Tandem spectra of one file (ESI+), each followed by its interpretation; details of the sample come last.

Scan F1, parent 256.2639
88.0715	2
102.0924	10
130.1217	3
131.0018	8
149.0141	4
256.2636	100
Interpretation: Ion formula probably C16H34NO+. RT 8.3 min.

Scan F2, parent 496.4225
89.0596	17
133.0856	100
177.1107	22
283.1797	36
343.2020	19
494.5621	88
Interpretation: [M+NH4]+ of C26H54O7; a weak lead is 3,6,9,12,15,18-Hexaoxadotriacontan-1-ol, CCCCCCCCCCCCCCOCCOCCOCCOCCOCCOCCO or something close to it. RT 8.5 min.

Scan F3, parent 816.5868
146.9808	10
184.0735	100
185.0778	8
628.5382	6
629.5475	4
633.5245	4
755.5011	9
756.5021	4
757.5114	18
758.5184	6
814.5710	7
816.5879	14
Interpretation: Ion formula probably C46H84NNaO7P+. Class: Glycerophospholipids. Confidence 0.85. RT 9.6 min.
Peak assignments: 816.5879 = C46H84NNaO7P+ precursor; 629.5475 = C39H74NaO4+

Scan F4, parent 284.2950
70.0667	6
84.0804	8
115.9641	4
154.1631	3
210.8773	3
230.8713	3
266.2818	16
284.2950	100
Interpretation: C18H38NO+; most likely C18H37NO as [M+H]+. No structure assigned. RT 9.8 min.

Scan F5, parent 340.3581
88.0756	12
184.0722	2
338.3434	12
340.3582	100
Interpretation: C22H46NO+; most likely C22H45NO as [M+H]+. No structure assigned. RT 10.0 min.

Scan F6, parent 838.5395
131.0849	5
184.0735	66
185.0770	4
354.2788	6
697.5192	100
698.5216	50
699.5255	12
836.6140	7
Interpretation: Ion formula probably C49H77NO8P+. Confidence 0.57. RT 10.2 min.
Peak assignments: 697.5192 = C47H69O4+; 354.2788 = C24H36NO+; 131.0849 = C10H11+

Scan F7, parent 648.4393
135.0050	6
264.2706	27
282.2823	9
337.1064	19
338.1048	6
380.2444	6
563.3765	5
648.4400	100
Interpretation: Ion formula probably C39H63NNaO3S+. A better scan would help confirm this. RT 11.4 min.

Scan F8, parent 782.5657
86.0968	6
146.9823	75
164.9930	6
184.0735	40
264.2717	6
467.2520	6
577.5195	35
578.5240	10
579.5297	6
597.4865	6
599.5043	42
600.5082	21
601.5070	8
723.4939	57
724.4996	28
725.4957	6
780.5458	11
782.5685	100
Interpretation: Probably PC 34:1, C42H82NO8P, as [M+Na]+. Confidence 0.84. RT 11.7 min.
Peak assignments: 782.5685 = C42H82NNaO8P+ precursor; 723.4939 = C39H73NaO8P+ (loss of C3H9N); 467.2520 = C23H41NaO6P+; 164.9930 = C2H7NaO5P+; 146.9823 = C2H5NaO4P+; 86.0968 = C5H12N+

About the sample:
Source given for the study: food metagenome
Instrument: maXis
Sample: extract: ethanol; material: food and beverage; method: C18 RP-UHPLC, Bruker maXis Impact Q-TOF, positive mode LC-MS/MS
Data set: Global Foodomics dataset 3500
